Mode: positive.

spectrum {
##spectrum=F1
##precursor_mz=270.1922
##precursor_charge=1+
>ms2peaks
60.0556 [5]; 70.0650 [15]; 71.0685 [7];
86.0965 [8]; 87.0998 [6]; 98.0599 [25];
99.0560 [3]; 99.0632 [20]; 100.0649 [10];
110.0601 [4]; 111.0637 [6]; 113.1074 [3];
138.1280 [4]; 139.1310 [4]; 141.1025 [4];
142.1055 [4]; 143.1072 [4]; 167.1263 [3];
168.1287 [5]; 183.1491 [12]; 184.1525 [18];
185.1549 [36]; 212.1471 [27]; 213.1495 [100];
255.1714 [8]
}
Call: Ion formula C12H24N5O2+; adduct and structure open. A better scan would help confirm this. Much of the strong signal is not assigned to this ion. It comes off at 3.7 min. Energy setting: 50.

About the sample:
Organism or sample type: Escherichia coli
Acquired on: Thermo Orbitrap Exploris 240
Dose: 4x MIC
Strain: clinical isolate
Material: culture supernatant
Time: 2 h
Title: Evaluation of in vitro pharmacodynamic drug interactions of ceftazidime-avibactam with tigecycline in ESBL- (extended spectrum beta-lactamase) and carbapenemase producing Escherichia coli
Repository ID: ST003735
